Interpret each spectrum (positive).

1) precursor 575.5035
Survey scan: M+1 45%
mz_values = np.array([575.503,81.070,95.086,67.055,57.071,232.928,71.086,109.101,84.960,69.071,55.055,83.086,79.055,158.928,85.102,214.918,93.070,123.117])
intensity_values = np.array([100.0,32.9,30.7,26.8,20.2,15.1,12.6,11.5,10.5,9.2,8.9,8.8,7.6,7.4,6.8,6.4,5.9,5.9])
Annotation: Ion formula probably C37H67O4+. A better scan would help confirm this. (p = 0.81). Retention time: 11.9 min. Energy setting: 40.
Peaks:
- 55.055 = C4H7+
- 57.071 = C4H9+
- 67.055 = C5H7+
- 69.071 = C5H9+
- 71.086 = C5H11+
- 79.055 = C6H7+
- 81.070 = C6H9+
- 83.086 = C6H11+
- 85.102 = C6H13+
- 93.070 = C7H9+
- 95.086 = C7H11+
- 109.101 = C8H13+
- 123.117 = C9H15+
- 575.503 = C37H67O4+ precursor

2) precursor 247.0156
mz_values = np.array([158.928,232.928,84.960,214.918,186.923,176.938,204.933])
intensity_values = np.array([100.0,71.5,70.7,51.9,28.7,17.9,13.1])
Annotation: Reads as inorganic or metal-containing ion. (p = 0.80) The spectrum may be mixed. Retention time: 11.9 min. Energy setting: 40.

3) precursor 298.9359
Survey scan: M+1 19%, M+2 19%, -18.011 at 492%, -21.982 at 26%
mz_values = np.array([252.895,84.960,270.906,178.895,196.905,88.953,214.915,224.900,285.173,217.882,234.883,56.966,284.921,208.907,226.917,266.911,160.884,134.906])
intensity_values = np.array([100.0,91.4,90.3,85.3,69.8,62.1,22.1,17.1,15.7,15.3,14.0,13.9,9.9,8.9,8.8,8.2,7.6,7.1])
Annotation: Reads as inorganic or metal-containing ion. (p = 0.80). Retention time: 11.9 min. Energy setting: 40.

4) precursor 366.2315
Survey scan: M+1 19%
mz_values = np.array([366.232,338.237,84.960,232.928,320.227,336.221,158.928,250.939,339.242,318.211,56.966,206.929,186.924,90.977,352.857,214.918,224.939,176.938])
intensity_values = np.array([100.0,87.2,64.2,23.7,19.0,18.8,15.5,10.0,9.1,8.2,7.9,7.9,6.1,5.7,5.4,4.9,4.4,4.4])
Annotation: Mass differences fit CO to 338.237, CH2O to 336.221, CH2O2 to 320.227. No formula scored well. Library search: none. Retention time: 11.9 min. Energy setting: 40.

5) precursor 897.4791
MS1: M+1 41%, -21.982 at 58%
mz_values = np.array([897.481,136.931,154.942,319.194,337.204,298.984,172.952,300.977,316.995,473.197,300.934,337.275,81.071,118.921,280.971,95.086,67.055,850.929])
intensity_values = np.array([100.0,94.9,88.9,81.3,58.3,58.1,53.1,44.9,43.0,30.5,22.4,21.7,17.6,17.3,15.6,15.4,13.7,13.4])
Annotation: Small ions: 95.086 C7H11+, 81.071 C6H9+, 67.055 C5H7+. No formula scored well. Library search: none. Retention time: 11.9 min. Energy setting: 40.

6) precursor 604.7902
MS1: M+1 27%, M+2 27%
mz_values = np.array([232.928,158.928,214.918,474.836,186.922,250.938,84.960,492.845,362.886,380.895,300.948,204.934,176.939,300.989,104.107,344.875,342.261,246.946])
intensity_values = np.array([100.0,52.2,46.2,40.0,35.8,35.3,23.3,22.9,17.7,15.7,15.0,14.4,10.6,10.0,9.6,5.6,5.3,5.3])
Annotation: Reads as inorganic or metal-containing ion. (p = 0.80). Retention time: 11.9 min. Energy setting: 40.

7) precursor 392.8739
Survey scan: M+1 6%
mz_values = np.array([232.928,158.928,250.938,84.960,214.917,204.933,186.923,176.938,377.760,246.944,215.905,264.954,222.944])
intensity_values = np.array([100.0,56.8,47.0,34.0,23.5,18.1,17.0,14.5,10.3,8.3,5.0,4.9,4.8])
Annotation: Reads as inorganic or metal-containing ion. (p = 0.80). Retention time: 11.9 min. Energy setting: 40.

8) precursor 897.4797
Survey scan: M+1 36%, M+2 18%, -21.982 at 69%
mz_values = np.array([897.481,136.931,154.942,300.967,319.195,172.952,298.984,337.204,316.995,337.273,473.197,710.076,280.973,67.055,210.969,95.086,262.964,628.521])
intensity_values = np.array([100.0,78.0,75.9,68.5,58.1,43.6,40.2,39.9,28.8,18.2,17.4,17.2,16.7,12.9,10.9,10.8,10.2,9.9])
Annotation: Small ions: 95.086 C7H11+, 67.055 C5H7+. No formula scored well. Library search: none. Retention time: 11.9 min. Energy setting: 40.

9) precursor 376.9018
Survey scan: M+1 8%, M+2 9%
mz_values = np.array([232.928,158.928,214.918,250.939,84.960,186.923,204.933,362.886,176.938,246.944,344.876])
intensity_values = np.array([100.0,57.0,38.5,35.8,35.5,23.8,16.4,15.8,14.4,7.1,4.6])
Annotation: Reads as inorganic or metal-containing ion. (p = 0.80). Retention time: 11.9 min. Energy setting: 40.

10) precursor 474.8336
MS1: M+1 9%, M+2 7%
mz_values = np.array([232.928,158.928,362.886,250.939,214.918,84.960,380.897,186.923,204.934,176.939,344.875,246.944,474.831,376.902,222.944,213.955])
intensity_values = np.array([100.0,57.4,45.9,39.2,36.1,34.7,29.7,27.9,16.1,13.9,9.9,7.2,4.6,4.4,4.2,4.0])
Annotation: Reads as inorganic or metal-containing ion. (p = 0.80). Retention time: 11.9 min. Energy setting: 40.

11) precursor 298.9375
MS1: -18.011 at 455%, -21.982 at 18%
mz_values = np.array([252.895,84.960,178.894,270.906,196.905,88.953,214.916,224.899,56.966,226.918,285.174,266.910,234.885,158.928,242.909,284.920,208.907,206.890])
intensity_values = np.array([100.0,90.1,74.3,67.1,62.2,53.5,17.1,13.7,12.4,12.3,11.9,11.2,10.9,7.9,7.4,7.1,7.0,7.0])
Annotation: Reads as inorganic or metal-containing ion. (p = 0.80). Retention time: 11.9 min. Energy setting: 40.

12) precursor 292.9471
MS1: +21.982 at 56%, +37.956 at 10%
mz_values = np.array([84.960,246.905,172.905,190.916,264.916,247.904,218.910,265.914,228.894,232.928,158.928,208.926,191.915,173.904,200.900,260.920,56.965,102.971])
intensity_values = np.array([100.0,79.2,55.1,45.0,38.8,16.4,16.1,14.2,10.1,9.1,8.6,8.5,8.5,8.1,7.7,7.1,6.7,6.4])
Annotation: Reads as inorganic or metal-containing ion. (p = 0.80). Retention time: 11.9 min. Energy setting: 40.

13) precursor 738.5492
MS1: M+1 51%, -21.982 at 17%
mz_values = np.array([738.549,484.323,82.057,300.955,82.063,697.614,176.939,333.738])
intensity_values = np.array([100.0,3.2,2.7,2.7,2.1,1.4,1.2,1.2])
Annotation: Ion formula probably C40H77NNaO9+. A better scan would help confirm this. Retention time: 11.9 min. Energy setting: 40.

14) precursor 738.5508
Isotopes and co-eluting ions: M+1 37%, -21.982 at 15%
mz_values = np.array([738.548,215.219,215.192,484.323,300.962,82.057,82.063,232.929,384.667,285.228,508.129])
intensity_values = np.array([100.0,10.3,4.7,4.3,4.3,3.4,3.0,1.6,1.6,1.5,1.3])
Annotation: Ion formula probably C40H77NNaO9+. A better scan would help confirm this. Retention time: 11.9 min. Energy setting: 40.

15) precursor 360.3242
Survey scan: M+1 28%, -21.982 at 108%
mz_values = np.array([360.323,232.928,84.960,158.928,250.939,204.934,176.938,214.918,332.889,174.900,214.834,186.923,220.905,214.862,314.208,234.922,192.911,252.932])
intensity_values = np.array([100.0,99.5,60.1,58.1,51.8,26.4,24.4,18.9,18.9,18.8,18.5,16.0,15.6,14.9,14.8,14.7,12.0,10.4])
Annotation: Ion formula C22H43NNaO+; adduct and structure open. This ion alone may not settle the call. Much of the strong signal is not assigned to this ion. Retention time: 11.9 min. Energy setting: 40.

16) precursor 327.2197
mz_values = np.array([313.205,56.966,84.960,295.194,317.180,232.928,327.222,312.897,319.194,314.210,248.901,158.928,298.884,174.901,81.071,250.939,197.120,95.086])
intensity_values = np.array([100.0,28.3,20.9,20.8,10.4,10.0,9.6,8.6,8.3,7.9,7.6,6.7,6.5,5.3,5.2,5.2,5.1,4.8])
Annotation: Small ions: 81.071 C6H9+. No formula scored well. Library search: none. The spectrum may be mixed. Retention time: 11.9 min. Energy setting: 40.

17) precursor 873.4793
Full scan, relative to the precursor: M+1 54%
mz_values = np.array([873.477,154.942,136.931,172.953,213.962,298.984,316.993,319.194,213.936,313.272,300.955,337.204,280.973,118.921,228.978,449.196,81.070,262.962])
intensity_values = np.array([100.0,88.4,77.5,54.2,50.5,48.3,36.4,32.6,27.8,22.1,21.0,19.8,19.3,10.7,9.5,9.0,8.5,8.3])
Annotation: Small ions: 81.070 C6H9+. No formula scored well. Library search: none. Retention time: 11.9 min. Energy setting: 40.

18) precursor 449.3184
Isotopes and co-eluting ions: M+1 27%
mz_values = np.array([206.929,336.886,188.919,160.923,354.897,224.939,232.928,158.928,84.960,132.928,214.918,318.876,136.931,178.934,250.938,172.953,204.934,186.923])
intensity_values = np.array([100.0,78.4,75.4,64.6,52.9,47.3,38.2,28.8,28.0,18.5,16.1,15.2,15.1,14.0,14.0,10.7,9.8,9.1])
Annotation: Ion formula probably C29H46KO+. This ion alone may not settle the call. Much of the strong signal is not assigned to this ion. Retention time: 11.9 min. Energy setting: 40.

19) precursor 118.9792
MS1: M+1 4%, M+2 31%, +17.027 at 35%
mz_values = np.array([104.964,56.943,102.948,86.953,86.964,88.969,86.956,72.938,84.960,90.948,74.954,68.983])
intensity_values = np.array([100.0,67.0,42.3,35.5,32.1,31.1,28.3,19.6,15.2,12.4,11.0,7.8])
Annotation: Reads as inorganic or metal-containing ion. (p = 0.80). Retention time: 11.9 min. Energy setting: 40.

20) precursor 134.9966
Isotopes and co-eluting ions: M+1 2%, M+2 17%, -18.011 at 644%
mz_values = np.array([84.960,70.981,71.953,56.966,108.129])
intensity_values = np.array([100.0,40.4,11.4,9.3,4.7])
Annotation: Reads as inorganic or metal-containing ion. (p = 0.80). Retention time: 11.9 min. Energy setting: 40.

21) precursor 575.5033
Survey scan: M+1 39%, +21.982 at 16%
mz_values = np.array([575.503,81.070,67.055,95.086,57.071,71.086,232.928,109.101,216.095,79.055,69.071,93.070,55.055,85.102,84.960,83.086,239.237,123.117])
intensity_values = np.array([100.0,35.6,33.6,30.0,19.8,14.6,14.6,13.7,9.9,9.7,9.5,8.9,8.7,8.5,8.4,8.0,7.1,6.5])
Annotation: Ion formula probably C37H67O4+. The call may need more than this one scan. (p = 0.66). Retention time: 11.9 min. Energy setting: 40.
Peaks:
- 55.055 = C4H7+
- 57.071 = C4H9+
- 67.055 = C5H7+
- 69.071 = C5H9+
- 71.086 = C5H11+
- 79.055 = C6H7+
- 81.070 = C6H9+
- 83.086 = C6H11+
- 85.102 = C6H13+
- 93.070 = C7H9+
- 95.086 = C7H11+
- 109.101 = C8H13+
- 123.117 = C9H15+
- 239.237 = C16H31O+
- 575.503 = C37H67O4+ precursor

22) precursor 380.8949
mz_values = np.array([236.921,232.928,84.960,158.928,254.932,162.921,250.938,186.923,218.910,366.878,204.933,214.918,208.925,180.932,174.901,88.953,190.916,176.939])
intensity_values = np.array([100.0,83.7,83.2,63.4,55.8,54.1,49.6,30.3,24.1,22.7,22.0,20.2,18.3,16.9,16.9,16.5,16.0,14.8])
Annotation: Reads as inorganic or metal-containing ion. (p = 0.80) The spectrum may be mixed. Retention time: 11.9 min. Energy setting: 40.

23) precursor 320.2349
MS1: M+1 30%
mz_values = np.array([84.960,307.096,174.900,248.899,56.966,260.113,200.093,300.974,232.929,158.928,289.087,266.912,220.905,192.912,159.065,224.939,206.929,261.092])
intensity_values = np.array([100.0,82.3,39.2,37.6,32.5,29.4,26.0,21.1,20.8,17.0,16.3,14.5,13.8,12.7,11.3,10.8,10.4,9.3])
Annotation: Ion formula probably C18H35KNO+. This ion alone may not settle the call. Much of the strong signal is not assigned to this ion. Retention time: 11.9 min. Energy setting: 40.

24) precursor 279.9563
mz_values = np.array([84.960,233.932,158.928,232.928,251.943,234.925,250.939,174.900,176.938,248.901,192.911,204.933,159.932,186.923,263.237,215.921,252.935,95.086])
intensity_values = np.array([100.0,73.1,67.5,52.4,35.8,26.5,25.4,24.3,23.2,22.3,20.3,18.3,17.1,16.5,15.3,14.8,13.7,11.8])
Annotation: Reads as inorganic or metal-containing ion. (p = 0.80) The spectrum may be mixed. Retention time: 11.9 min. Energy setting: 40.

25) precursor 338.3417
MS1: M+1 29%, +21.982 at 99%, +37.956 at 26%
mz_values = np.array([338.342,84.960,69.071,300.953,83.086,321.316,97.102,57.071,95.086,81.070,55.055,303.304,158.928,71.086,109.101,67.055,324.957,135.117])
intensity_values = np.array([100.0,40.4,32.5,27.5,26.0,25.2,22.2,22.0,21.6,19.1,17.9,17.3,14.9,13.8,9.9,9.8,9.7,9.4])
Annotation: Tentatively the lipid FA 22:1 amide (C22H43NO, [M+H]+). (p = 0.54). Retention time: 11.9 min. Energy setting: 40.
Peaks:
- 55.055 = C4H7+
- 57.071 = C4H9+
- 67.055 = C5H7+
- 69.071 = C5H9+
- 71.086 = C5H11+
- 81.070 = C6H9+
- 83.086 = C6H11+
- 95.086 = C7H11+
- 97.102 = C7H13+
- 109.101 = C8H13+
- 135.117 = C10H15+
- 303.304 = C22H39+
- 321.316 = C22H41O+
- 338.342 = C22H44NO+ precursor

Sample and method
Sample origin: Triticum aestivum
Mass spectrometer: Thermo Q Exactive HF-X Orbitrap
Run details: strain: Zhengmai 7698; extract: 80% methanol; method: positive polarity, C18; material: grain; sample source: wheat grains; chromatography: Reversed phase; Thermo Hypersil GOLD C18 (100 x 2.1mm, 1.9um)
Dataset: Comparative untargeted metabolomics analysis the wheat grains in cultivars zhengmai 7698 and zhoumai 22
